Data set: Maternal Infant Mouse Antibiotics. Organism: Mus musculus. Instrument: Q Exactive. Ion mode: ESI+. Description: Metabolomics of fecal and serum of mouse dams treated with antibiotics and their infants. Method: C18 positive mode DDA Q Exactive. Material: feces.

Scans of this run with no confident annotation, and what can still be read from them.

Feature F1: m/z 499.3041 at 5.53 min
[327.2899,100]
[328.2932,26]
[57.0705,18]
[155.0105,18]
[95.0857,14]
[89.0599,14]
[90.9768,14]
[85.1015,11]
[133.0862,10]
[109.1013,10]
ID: A weak lead: LPG 17:0, C23H47O9P, [M+H]+. (p = 0.65).
Peak assignments: 327.2899 = C20H39O3+; 155.0105 = C3H8O5P+; 133.0862 = C6H13O3+; 109.1013 = C8H13+; 95.0857 = C7H11+; 89.0599 = C4H9O2+; 85.1015 = C6H13+; 57.0705 = C4H9+

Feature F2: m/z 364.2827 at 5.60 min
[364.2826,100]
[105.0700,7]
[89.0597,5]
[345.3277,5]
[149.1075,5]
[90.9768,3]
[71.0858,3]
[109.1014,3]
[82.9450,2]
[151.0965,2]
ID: Ion formula C20H39NNaO3+; adduct and structure open. This ion alone may not settle the call.

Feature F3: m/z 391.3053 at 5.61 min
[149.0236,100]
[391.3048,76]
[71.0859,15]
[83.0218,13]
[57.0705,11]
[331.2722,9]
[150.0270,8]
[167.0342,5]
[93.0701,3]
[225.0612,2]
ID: Ion formula C21H43O6+; adduct and structure open. A better scan would help confirm this.

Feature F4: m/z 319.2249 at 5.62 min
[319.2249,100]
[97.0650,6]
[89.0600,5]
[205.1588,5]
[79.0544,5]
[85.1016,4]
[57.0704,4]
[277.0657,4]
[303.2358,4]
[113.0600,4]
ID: Ion formula C18H32NaO3+; adduct and structure open. This ion alone may not settle the call.

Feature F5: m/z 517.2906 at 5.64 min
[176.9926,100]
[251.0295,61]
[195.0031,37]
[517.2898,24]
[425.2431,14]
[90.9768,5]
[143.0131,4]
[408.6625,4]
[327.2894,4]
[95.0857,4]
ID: A weak lead: LPG O-18:2, C24H47O8P, [M+Na]+. (p = 0.65).
Peak assignments: 517.2898 = C24H47NaO8P+ (precursor); 425.2431 = C21H39NaO5P+ (loss of C3H8O3); 251.0295 = C6H13NaO7P+; 195.0031 = C3H9NaO6P+; 176.9926 = C3H7NaO5P+

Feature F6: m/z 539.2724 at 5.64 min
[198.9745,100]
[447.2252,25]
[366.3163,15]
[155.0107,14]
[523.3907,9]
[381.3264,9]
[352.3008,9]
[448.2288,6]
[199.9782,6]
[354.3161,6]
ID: No confident match or formula.

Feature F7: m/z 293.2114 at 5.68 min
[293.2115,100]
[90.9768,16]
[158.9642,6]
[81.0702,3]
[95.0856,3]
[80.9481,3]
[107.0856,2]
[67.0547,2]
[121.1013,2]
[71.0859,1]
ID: Ion formula C18H29O3+; adduct and structure open.

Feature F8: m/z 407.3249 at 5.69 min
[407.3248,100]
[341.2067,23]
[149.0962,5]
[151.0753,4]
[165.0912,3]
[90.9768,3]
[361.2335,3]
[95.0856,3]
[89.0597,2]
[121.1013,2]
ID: Ion formula C22H44N2NaO3+; adduct and structure open. This ion alone may not settle the call.

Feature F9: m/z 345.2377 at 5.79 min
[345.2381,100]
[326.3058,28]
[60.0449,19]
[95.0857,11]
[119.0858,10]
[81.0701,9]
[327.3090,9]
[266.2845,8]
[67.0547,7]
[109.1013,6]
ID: By mass alone: 119.0858 C9H11+, 109.1013 C8H13+, 95.0857 C7H11+, 81.0701 C6H9+, 67.0547 C5H7+, 60.0449 C2H6NO+.

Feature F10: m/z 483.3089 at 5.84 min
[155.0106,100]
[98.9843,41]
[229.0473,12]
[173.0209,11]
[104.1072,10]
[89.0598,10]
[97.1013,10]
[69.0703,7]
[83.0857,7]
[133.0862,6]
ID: A weak lead: LPG O-17:1, C23H47O8P, [M+H]+. (p = 0.53).
Peak assignments: 229.0473 = C6H14O7P+; 173.0209 = C3H10O6P+; 155.0106 = C3H8O5P+; 133.0862 = C6H13O3+; 98.9843 = H4O4P+; 97.1013 = C7H13+; 89.0598 = C4H9O2+; 83.0857 = C6H11+; 69.0703 = C5H9+

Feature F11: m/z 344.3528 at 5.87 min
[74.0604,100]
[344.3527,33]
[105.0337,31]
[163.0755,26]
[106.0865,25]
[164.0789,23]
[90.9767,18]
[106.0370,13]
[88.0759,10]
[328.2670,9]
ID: Tentative composition C21H46NO2+. The call may need more than this one scan. (p = 0.58).
Peak assignments: 344.3527 = C21H46NO2+ (precursor); 106.0865 = C4H12NO2+; 88.0759 = C4H10NO+; 74.0604 = C3H8NO+

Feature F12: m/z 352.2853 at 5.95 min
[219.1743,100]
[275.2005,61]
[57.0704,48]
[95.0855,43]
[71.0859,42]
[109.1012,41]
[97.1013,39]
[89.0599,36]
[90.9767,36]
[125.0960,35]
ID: Tentative composition C21H38NO3+. (p = 0.86).
Peak assignments: 275.2005 = C18H27O2+ (loss of C3H11NO); 219.1743 = C15H23O+; 125.0960 = C8H13O+; 109.1012 = C8H13+; 97.1013 = C7H13+; 95.0855 = C7H11+; 71.0859 = C5H11+; 57.0704 = C4H9+

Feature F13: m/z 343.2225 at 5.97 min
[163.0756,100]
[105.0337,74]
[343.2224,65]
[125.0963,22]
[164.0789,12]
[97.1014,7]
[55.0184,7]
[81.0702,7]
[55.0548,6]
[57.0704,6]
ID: By mass alone: 125.0963 C8H13O+, 97.1014 C7H13+, 81.0702 C6H9+, 57.0704 C4H9+, 55.0548 C4H7+, 55.0184 C3H3O+. Candidate ion formulas, none certain: C17H31N2O5+ (91% of fragment height).

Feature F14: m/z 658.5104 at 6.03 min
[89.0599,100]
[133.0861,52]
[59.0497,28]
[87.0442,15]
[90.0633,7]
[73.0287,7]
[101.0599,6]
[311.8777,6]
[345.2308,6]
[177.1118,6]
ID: Likely formula C33H68O11 ([M+NH4]+, ion C33H72NO11+). Likely class: Organooxygen compounds. (p = 0.73).
Peak assignments: 177.1118 = C8H17O4+; 133.0861 = C6H13O3+; 101.0599 = C5H9O2+; 89.0599 = C4H9O2+; 87.0442 = C4H7O2+; 73.0287 = C3H5O2+; 59.0497 = C3H7O+
Structure candidates for C33H68O11 [M+NH4]+, most likely first: C13-Alcohol-10-ethoxylate, CCCCCCCCCCCCCOCCOCCOCCOCCOCCOCCOCCOCCOCCOCCO (0.22); CCCCCCCCCCCC(C)OCCOCCOCCOCCOCCOCCOCCOCCOCCOCCO (0.20); CC(C)CCCCCCCCCCOCCOCCOCCOCCOCCOCCOCCOCCOCCOCCO (0.05); not listed (0.53)

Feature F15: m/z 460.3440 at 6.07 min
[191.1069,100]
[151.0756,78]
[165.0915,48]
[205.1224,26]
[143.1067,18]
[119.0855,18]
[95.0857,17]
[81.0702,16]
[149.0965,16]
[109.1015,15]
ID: Tentatively COc1cc(C)c2c(c1)CCC(C)(CCC=C(C)CCC=C(C)CCCC(C)C(=O)O)O2 or a related isomer (C28H42O4, [M+NH4]+). Likely class: Prenol lipids. (p = 0.50).
Peak assignments: 205.1224 = C13H17O2+; 191.1069 = C12H15O2+; 165.0915 = C10H13O2+; 151.0756 = C9H11O2+; 149.0965 = C10H13O+; 143.1067 = C8H15O2+; 119.0855 = C9H11+; 109.1015 = C8H13+; 95.0857 = C7H11+; 81.0702 = C6H9+
